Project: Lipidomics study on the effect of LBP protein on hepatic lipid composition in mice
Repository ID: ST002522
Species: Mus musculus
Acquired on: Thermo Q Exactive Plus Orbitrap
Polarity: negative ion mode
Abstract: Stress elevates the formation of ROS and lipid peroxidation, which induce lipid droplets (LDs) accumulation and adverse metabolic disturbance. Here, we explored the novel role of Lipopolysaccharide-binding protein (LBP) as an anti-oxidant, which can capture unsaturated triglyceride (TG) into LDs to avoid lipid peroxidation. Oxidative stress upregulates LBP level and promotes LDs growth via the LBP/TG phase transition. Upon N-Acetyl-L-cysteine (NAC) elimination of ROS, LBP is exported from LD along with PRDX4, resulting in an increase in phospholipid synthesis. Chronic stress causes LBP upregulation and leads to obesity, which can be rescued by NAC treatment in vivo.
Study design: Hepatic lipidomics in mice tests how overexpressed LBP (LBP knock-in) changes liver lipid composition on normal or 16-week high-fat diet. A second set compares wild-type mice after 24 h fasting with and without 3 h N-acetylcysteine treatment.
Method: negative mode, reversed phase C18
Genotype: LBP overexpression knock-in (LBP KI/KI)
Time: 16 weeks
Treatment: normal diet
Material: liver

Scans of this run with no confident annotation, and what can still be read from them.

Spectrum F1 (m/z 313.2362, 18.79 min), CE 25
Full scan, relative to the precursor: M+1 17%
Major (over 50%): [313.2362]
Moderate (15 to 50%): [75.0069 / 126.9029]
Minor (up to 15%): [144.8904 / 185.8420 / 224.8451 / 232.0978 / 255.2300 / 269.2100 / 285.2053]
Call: Tentative composition C18H33O4-. This scan alone may not settle the call.

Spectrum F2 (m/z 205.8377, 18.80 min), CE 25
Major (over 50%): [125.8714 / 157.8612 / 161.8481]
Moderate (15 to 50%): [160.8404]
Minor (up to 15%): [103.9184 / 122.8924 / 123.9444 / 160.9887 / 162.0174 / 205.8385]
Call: Likely inorganic or metal-containing ion.

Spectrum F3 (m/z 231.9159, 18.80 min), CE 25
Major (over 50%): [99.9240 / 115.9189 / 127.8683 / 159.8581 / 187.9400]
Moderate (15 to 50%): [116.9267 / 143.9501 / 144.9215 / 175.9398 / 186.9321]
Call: Likely inorganic or metal-containing ion. The spectrum may be mixed.

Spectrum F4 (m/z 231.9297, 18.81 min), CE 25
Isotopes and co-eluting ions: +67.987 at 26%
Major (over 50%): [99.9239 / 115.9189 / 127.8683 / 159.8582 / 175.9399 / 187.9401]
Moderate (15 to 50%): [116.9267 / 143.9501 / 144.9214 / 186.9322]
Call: Likely inorganic or metal-containing ion.

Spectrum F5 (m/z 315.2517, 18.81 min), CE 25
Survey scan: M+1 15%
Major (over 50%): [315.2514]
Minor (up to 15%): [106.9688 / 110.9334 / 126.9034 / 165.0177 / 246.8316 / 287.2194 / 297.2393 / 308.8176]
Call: Tentative composition C18H35O4-. This scan alone may not settle the call.

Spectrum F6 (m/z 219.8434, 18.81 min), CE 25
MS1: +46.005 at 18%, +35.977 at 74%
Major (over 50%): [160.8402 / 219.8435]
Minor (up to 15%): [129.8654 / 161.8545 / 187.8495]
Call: Likely inorganic or metal-containing ion. This scan alone may not settle the call.

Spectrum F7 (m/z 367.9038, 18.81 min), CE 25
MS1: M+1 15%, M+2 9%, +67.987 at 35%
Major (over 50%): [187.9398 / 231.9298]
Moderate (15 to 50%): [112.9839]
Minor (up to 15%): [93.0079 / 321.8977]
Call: Likely inorganic or metal-containing ion.

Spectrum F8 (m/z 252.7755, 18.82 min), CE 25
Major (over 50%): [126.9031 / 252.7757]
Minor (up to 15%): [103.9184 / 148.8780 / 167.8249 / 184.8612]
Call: Likely inorganic or metal-containing ion.

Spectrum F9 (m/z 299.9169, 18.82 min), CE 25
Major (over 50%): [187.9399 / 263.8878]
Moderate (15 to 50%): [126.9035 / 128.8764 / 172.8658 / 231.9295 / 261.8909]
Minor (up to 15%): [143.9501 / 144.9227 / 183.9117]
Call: Likely inorganic or metal-containing ion. The spectrum may be mixed.

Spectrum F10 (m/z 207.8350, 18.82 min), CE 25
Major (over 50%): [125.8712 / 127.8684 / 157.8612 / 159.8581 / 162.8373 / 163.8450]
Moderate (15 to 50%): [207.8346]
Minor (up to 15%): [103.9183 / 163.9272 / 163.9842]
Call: Likely inorganic or metal-containing ion.

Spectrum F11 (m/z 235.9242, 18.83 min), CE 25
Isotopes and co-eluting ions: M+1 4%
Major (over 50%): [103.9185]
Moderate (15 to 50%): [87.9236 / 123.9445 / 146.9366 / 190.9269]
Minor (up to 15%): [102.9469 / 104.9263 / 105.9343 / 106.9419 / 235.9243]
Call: Likely inorganic or metal-containing ion.

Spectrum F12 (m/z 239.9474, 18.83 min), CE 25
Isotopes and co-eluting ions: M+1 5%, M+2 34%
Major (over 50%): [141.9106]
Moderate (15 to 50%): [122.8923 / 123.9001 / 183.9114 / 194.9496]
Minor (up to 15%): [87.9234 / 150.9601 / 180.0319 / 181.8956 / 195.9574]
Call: Likely inorganic or metal-containing ion.

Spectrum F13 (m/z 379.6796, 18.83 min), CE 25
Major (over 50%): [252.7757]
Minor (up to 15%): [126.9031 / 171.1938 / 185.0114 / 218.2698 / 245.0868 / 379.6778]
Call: Likely inorganic or metal-containing ion.

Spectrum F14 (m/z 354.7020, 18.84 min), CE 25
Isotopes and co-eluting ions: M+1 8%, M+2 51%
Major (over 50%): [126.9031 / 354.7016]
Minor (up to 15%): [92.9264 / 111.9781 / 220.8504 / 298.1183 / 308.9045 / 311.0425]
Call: Likely inorganic or metal-containing ion.

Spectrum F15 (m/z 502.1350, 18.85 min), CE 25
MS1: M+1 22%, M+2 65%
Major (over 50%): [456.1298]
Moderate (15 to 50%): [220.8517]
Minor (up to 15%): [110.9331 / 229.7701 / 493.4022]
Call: Candidate ion formulas, none certain: C21H28NO11S- (score 0.15, explains 49%). Neutral losses: CH2O2 to 456.1298.

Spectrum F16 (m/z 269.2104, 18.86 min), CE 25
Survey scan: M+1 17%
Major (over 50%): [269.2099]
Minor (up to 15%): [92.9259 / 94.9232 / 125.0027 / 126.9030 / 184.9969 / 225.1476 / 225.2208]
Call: Tentative composition C16H29O3-.

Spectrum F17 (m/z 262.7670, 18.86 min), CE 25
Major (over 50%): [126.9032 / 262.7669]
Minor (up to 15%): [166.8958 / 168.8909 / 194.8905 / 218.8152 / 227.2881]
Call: Likely inorganic or metal-containing ion.

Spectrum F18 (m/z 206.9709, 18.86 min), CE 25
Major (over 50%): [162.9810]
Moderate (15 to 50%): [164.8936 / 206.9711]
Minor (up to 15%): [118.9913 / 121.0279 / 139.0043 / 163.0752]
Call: Likely inorganic or metal-containing ion.

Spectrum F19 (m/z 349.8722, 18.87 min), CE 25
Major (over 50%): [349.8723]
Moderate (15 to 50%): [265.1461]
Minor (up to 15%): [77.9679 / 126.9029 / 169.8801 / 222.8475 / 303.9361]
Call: Likely inorganic or metal-containing ion.

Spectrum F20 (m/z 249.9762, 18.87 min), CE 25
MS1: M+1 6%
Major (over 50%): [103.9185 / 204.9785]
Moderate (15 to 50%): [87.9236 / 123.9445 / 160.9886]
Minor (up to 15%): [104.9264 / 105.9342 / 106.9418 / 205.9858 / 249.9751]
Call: Likely inorganic or metal-containing ion.

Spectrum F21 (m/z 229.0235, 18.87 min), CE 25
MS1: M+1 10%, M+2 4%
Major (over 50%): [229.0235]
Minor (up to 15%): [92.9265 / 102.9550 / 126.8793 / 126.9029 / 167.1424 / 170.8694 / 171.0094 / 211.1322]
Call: Likely inorganic or metal-containing ion.

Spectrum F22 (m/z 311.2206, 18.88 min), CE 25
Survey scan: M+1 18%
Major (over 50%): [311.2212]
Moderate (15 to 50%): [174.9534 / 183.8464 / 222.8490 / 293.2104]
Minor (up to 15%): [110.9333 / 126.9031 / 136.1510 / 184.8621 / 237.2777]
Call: Tentative composition C18H31O4-.

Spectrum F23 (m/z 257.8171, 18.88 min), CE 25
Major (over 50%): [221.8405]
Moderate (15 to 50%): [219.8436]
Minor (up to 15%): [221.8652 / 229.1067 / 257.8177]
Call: Likely inorganic or metal-containing ion. This scan alone may not settle the call.

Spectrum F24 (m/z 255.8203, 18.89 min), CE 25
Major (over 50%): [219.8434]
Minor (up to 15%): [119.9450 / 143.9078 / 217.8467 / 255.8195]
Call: Likely inorganic or metal-containing ion.

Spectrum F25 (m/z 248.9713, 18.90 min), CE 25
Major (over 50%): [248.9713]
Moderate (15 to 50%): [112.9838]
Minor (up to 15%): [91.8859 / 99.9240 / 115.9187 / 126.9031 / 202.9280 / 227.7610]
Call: Likely inorganic or metal-containing ion.

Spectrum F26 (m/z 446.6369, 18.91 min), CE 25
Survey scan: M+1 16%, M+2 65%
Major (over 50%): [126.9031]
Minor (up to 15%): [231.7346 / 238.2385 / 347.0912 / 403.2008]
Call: Likely inorganic or metal-containing ion.

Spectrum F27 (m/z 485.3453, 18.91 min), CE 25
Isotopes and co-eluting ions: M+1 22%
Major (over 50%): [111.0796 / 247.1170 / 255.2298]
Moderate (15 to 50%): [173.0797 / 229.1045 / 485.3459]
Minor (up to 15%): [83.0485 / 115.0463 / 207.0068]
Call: Composition C27H49O7-; not identified further. Much of the strong signal is not assigned to this ion.

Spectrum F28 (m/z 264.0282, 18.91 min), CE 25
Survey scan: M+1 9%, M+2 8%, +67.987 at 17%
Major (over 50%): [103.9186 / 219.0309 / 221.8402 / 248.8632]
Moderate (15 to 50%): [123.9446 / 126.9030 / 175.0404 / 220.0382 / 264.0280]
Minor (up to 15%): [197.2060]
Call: Likely inorganic or metal-containing ion.

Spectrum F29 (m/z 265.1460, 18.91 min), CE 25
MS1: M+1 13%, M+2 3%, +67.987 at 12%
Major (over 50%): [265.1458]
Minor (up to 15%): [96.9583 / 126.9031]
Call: Likely inorganic or metal-containing ion.

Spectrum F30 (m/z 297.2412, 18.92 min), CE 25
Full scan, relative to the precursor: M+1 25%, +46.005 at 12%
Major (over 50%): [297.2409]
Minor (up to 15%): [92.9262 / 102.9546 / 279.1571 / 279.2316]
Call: Likely inorganic or metal-containing ion.

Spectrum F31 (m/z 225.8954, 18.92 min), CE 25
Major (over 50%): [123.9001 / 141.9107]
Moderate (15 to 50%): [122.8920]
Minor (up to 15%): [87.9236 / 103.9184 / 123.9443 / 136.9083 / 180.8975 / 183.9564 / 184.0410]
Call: Likely inorganic or metal-containing ion.

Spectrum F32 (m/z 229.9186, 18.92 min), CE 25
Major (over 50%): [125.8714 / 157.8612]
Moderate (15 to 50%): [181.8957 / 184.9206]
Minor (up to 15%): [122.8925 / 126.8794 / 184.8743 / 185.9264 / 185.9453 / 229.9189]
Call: Likely inorganic or metal-containing ion. The spectrum may be mixed.

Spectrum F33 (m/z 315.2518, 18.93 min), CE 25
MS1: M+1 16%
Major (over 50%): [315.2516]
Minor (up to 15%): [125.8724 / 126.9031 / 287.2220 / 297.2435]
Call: Tentative composition C18H35O4-. This scan alone may not settle the call.

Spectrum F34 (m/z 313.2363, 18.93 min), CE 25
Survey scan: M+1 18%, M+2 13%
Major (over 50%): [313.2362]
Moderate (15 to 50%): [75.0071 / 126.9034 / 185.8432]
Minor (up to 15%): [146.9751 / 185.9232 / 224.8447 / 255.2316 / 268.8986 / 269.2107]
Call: Tentative composition C18H33O4-. This scan alone may not settle the call.
